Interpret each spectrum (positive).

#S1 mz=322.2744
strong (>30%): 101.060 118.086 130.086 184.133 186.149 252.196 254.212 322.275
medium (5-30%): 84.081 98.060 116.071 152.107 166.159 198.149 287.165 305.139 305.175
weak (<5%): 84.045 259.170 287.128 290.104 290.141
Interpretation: Likely formula C20H35NO2 ([M+H]+, ion C20H36NO2+). Retention time: 465 s.
Assigned peaks: 322.275 = C20H36NO2+ (precursor); 254.212 = C15H28NO2+ loss of C5H8; 252.196 = C15H26NO2+ loss of C5H10; 198.149 = C11H20NO2+; 186.149 = C10H20NO2+; 184.133 = C10H18NO2+; 166.159 = C11H20N+; 152.107 = C9H14NO+; 130.086 = C6H12NO2+; 118.086 = C5H12NO2+; 116.071 = C5H10NO2+; 101.060 = C5H9O2+; 98.060 = C5H8NO+; 84.081 = C5H10N+; 84.045 = C4H6NO+

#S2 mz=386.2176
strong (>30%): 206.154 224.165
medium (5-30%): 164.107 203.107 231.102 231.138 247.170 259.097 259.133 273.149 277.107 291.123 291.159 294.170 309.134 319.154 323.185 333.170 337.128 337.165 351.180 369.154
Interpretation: Likely formula C19H31NO7 ([M+H]+, ion C19H32NO7+). Retention time: 484 s.
Assigned peaks: 351.180 = C19H27O6+ loss of H2O + NH3; 337.165 = C18H25O6+ loss of CH7NO; 333.170 = C19H25O5+ loss of 2 H2O + NH3; 323.185 = C18H27O5+ loss of CH5NO2; 319.154 = C18H23O5+ loss of CH9NO2; 309.134 = C16H21O6+ loss of C3H11NO; 294.170 = C16H24NO4+ loss of C3H8O3; 291.159 = C17H23O4+ loss of C2H9NO3; 291.123 = C16H19O5+ loss of C3H13NO2; 273.149 = C17H21O3+; 259.133 = C16H19O3+; 247.170 = C16H23O2+; 224.165 = C13H22NO2+; 206.154 = C13H20NO+; 203.107 = C13H15O2+; 164.107 = C10H14NO+

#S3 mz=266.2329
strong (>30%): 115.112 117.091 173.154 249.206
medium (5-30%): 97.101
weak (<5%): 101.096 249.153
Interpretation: Likely Tri(propylene glycol) butyl ether, CCCCOCC(C)OCC(C)OCC(C)O (C13H28O4, [M+NH4]+). Likely class: Organooxygen compounds. Retention time: 494 s.
Ranked candidates for C13H28O4 [M+NH4]+: Tri(propylene glycol) butyl ether, CCCCOCC(C)OCC(C)OCC(C)O, p=0.71; 3-[3-(3-butoxypropoxy)propoxy]propan-1-ol, CCCCOCCCOCCCOCCCO, p=0.08; other, p=0.21
Assigned peaks: 249.206 = C13H29O4+ loss of NH3; 173.154 = C10H21O2+ (*C(C)COC(C)COCCCC); 117.091 = C6H13O2+ (*CC(C)OCC(C)O); 115.112 = C7H15O+ (*C(C)COCCCC); 101.096 = C6H13O+; 97.101 = C7H13+

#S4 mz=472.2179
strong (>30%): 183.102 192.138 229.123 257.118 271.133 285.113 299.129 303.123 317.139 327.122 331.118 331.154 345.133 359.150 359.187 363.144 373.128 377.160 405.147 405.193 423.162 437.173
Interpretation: The ion is C22H34NO10+. Retention time: 478 s.
Assigned peaks: 377.160 = C20H25O7+ loss of C2H9NO3; 373.128 = C20H21O7+ loss of C2H13NO3; 363.144 = C19H23O7+; 359.187 = C21H27O5+; 359.150 = C20H23O6+; 345.133 = C19H21O6+; 331.154 = C19H23O5+; 327.122 = C19H19O5+; 257.118 = C16H17O3+; 229.123 = C15H17O2+; 192.138 = C12H18NO+; 183.102 = C10H15O3+

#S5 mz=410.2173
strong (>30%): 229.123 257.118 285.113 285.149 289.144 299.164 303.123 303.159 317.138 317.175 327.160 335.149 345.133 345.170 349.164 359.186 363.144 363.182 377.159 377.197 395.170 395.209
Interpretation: Best ion formula, uncertain: C21H32NO7+. Retention time: 492 s.
Assigned peaks: 363.182 = C20H27O6+ loss of CH5NO; 349.164 = C19H25O6+ loss of C2H7NO; 345.170 = C20H25O5+ loss of CH7NO2; 335.149 = C18H23O6+ loss of C3H9NO; 327.160 = C20H23O4+ loss of CH9NO3; 317.175 = C19H25O4+ loss of C2H7NO3; 317.138 = C18H21O5+ loss of C3H11NO2; 303.159 = C18H23O4+; 299.164 = C19H23O3+; 289.144 = C17H21O4+; 285.149 = C18H21O3+; 229.123 = C15H17O2+

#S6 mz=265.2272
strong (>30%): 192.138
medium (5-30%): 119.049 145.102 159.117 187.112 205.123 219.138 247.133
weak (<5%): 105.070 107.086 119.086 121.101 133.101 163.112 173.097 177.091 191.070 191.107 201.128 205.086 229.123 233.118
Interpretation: Best ion formula, uncertain: C16H29N2O+. The call may need more than this one scan. Retention time: 474 s.
Assigned peaks: 192.138 = C12H18NO+ loss of C4H11N; 145.102 = C11H13+; 121.101 = C9H13+; 119.049 = C8H7O+

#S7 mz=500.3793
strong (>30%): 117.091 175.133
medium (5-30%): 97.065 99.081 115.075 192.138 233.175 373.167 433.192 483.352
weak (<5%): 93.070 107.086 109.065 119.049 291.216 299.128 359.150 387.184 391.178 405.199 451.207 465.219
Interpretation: Likely PPG (8), CC(O)COC(C)COC(C)COC(C)COC(C)COC(C)COC(C)COC(C)CO or a close isomer (C24H50O9, [M+NH4]+). Likely class: Organooxygen compounds. Retention time: 477 s.
Ranked candidates for C24H50O9 [M+NH4]+: PPG (8), CC(O)COC(C)COC(C)COC(C)COC(C)COC(C)COC(C)COC(C)CO, p=0.22; other, p=0.78
Assigned peaks: 483.352 = C24H51O9+ loss of NH3; 233.175 = C12H25O4+; 192.138 = C12H18NO+; 175.133 = C9H19O3+; 119.049 = C8H7O+; 117.091 = C6H13O2+; 115.075 = C6H11O2+; 99.081 = C6H11O+; 97.065 = C6H9O+

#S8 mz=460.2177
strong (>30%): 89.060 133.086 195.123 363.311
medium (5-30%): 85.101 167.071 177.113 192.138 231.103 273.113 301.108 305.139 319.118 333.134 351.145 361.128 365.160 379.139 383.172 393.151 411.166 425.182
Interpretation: Best ion formula, uncertain: C21H34NO10+. Another ion of the same compound would help confirm this. Retention time: 476 s.
Assigned peaks: 425.182 = C21H29O9+ loss of H2O + NH3; 411.166 = C20H27O9+ loss of CH7NO; 379.139 = C19H23O8+ loss of C2H11NO2; 365.160 = C19H25O7+ loss of C2H9NO3; 361.128 = C19H21O7+ loss of C2H13NO3; 351.145 = C18H23O7+; 333.134 = C18H21O6+; 231.103 = C14H15O3+; 195.123 = C8H19O5+; 192.138 = C12H18NO+; 177.113 = C8H17O4+; 167.071 = C9H11O3+; 133.086 = C6H13O3+; 89.060 = C4H9O2+; 85.101 = C6H13+

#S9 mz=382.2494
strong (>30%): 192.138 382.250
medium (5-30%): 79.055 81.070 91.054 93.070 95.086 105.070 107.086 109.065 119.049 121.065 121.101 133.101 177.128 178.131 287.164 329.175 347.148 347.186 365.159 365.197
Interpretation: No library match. Formula candidates: C23H32N3O2+ (score 0.41, explains 75%). By mass alone: 133.101 C10H13+, 121.101 C9H13+, 121.065 C8H9O+, 109.065 C7H9O+, 107.086 C8H11+, 105.070 C8H9+, 95.086 C7H11+, 93.070 C7H9+, 91.054 C7H7+, 81.070 C6H9+, 79.055 C6H7+. Retention time: 477 s.

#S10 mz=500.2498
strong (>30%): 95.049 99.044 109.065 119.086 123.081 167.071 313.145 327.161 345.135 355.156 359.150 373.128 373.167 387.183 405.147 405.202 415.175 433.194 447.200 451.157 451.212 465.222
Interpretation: The ion is C24H38NO10+. Retention time: 461 s.

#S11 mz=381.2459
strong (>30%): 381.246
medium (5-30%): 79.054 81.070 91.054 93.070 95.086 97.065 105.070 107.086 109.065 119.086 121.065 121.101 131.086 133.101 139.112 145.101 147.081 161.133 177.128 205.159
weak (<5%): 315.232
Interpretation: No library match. Formula candidates: C22H37O3S+ (score 0.56, explains 100%). If C22H37O3S+: assigned ions: 315.232 C21H31O2+, 205.159 C14H21O+, 177.128 C12H17O+, 161.133 C12H17+, 147.081 C10H11O+, 145.101 C11H13+, 139.112 C9H15O+, 133.101 C10H13+, 131.086 C10H11+, 121.101 C9H13+, 121.065 C8H9O+, 119.086 C9H11+, 109.065 C7H9O+, 107.086 C8H11+, 105.070 C8H9+, 97.065 C6H9O+, 95.086 C7H11+, 93.070 C7H9+, 91.054 C7H7+, 81.070 C6H9+, 79.054 C6H7+. Retention time: 476 s.

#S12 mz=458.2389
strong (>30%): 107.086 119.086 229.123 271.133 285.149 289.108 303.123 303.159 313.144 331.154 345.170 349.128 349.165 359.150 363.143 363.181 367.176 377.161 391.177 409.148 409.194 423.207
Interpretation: Likely formula C22H32O9 ([M+NH4]+, ion C22H36NO9+). Retention time: 498 s.
Assigned peaks: 377.161 = C20H25O7+ loss of C2H11NO2; 367.176 = C19H27O7+ loss of C3H9NO2; 363.181 = C20H27O6+ loss of C2H9NO3; 359.150 = C20H23O6+ loss of C2H13NO3; 349.165 = C19H25O6+; 345.170 = C20H25O5+; 331.154 = C19H23O5+; 313.144 = C19H21O4+; 229.123 = C15H17O2+; 119.086 = C9H11+; 107.086 = C8H11+

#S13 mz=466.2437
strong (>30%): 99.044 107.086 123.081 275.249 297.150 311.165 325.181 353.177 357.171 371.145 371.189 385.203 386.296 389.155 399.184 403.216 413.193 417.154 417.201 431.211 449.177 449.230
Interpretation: The ion is C24H36NO8+. Retention time: 480 s.

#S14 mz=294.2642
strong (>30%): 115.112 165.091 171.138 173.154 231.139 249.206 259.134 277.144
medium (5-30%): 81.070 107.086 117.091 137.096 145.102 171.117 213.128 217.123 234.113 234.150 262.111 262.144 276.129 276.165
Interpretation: Likely formula C15H32O4 ([M+NH4]+, ion C15H36NO4+). Retention time: 493 s.

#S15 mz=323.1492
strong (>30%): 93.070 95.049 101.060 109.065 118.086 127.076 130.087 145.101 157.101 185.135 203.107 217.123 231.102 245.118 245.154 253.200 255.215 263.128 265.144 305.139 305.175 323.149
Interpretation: Likely formula C17H22O6 ([M+H]+, ion C17H23O6+). Retention time: 463 s.
Assigned peaks: 323.149 = C17H23O6+ (precursor); 305.139 = C17H21O5+ loss of H2O; 265.144 = C15H21O4+ loss of C2H2O2; 263.128 = C15H19O4+ loss of C2H4O2; 245.154 = C16H21O2+ loss of CH2O4; 245.118 = C15H17O3+ loss of C2H6O3; 231.102 = C14H15O3+ loss of C3H8O3; 217.123 = C14H17O2+; 203.107 = C13H15O2+; 157.101 = C12H13+; 145.101 = C11H13+; 127.076 = C7H11O2+; 109.065 = C7H9O+; 101.060 = C5H9O2+; 95.049 = C6H7O+; 93.070 = C7H9+

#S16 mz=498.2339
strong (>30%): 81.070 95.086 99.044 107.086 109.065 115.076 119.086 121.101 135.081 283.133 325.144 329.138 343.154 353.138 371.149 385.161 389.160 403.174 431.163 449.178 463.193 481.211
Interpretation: Likely formula C24H32O10 ([M+NH4]+, ion C24H36NO10+). Retention time: 486 s.
Assigned peaks: 389.160 = C21H25O7+; 371.149 = C21H23O6+; 353.138 = C21H21O5+; 135.081 = C9H11O+; 121.101 = C9H13+; 119.086 = C9H11+; 115.076 = C6H11O2+; 109.065 = C7H9O+; 107.086 = C8H11+; 99.044 = C5H7O2+; 95.086 = C7H11+; 81.070 = C6H9+

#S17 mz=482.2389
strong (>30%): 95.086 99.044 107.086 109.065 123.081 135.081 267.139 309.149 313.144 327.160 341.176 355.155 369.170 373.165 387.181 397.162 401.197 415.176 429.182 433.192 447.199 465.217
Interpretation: Likely formula C24H32O9 ([M+NH4]+, ion C24H36NO9+). Retention time: 482 s.
Assigned peaks: 415.176 = C23H27O7+ loss of CH9NO2; 401.197 = C23H29O6+ loss of CH7NO3; 387.181 = C22H27O6+ loss of C2H9NO3; 373.165 = C21H25O6+; 369.170 = C22H25O5+; 355.155 = C21H23O5+; 341.176 = C21H25O4+; 135.081 = C9H11O+; 123.081 = C8H11O+; 109.065 = C7H9O+; 107.086 = C8H11+; 99.044 = C5H7O2+; 95.086 = C7H11+

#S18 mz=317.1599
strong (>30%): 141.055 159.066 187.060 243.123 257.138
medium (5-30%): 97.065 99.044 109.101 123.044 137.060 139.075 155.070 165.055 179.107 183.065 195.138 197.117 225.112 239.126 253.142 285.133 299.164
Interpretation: Likely formula C15H24O7 ([M+H]+, ion C15H25O7+). Retention time: 472 s.
Assigned peaks: 285.133 = C14H21O6+ loss of CH4O; 257.138 = C13H21O5+ loss of C2H4O2; 243.123 = C12H19O5+ loss of C3H6O2; 225.112 = C12H17O4+ loss of C3H8O3; 197.117 = C11H17O3+; 195.138 = C12H19O2+; 187.060 = C8H11O5+; 183.065 = C9H11O4+; 179.107 = C11H15O2+; 165.055 = C9H9O3+; 159.066 = C7H11O4+; 155.070 = C8H11O3+; 141.055 = C7H9O3+; 139.075 = C8H11O2+; 137.060 = C8H9O2+; 123.044 = C7H7O2+; 109.101 = C8H13+; 99.044 = C5H7O2+; 97.065 = C6H9O+

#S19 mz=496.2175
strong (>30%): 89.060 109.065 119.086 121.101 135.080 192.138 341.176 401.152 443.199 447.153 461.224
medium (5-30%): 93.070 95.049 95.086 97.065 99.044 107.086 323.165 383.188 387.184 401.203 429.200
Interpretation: Best ion formula, uncertain: C22H35NNaO10+. Another ion of the same compound would help confirm this. Retention time: 478 s.
Assigned peaks: 429.200 = C20H31NO9+•; 341.176 = C21H25O4+; 323.165 = C21H23O3+; 192.138 = C12H18NO+; 135.080 = C9H11O+; 121.101 = C9H13+; 119.086 = C9H11+; 109.065 = C7H9O+; 107.086 = C8H11+; 99.044 = C5H7O2+; 97.065 = C6H9O+; 95.086 = C7H11+; 95.049 = C6H7O+; 93.070 = C7H9+; 89.060 = C4H9O2+

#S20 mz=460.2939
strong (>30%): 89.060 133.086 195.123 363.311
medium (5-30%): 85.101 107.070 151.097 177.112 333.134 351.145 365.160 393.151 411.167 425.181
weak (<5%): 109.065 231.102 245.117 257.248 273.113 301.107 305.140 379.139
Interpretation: Likely CCCCCCCCCCCCOCCOCCOCCOCCOS(=O)(=O)O or a close isomer (C20H42O8S, [M+NH4]+). Likely class: Organic sulfuric acids and derivatives. Retention time: 484 s.
Ranked candidates for C20H42O8S [M+NH4]+: CCCCCCCCCCCCOCCOCCOCCOCCOS(=O)(=O)O, p=0.73; other, p=0.27
Assigned peaks: 363.311 = C20H43O5+ loss of H3NO3S; 257.248 = C16H33O2+; 195.123 = C8H19O5+; 177.112 = C8H17O4+; 151.097 = C6H15O4+; 133.086 = C6H13O3+; 109.065 = C7H9O+; 107.070 = C4H11O3+; 89.060 = C4H9O2+; 85.101 = C6H13+

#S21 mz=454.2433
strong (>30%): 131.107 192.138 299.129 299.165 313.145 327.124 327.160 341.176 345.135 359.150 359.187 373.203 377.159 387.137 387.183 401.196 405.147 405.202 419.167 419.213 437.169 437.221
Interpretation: The ion is C23H36NO8+. This scan alone may not settle the call. Retention time: 475 s.

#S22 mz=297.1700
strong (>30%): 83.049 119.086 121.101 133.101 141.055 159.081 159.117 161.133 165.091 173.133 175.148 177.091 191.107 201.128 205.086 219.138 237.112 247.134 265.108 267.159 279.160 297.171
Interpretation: Likely formula C16H24O5 ([M+H]+, ion C16H25O5+). Retention time: 460 s.
Assigned peaks: 297.171 = C16H25O5+ (precursor); 279.160 = C16H23O4+ loss of H2O; 267.159 = C15H23O4+ loss of CH2O; 247.134 = C15H19O3+ loss of CH6O2; 237.112 = C13H17O4+ loss of C3H8O; 219.138 = C14H19O2+ loss of C2H6O3; 201.128 = C14H17O+ loss of C2H8O4; 191.107 = C12H15O2+; 177.091 = C11H13O2+; 175.148 = C13H19+; 173.133 = C13H17+; 165.091 = C10H13O2+; 161.133 = C12H17+; 159.117 = C12H15+; 159.081 = C11H11O+; 141.055 = C7H9O3+; 133.101 = C10H13+; 121.101 = C9H13+; 119.086 = C9H11+; 83.049 = C5H7O+

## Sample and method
Source given for the study: environmental samples
Mass spectrometer: Q Exactive
Study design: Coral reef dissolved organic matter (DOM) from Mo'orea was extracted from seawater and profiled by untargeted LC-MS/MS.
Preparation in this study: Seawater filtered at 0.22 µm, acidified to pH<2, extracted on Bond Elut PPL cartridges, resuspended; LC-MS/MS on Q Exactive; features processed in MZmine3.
Setting: coral reef, Mo'orea
Method: Q Exactive LC-MS/MS, PPL extract
Material: seawater DOM (PPL extract)
Project: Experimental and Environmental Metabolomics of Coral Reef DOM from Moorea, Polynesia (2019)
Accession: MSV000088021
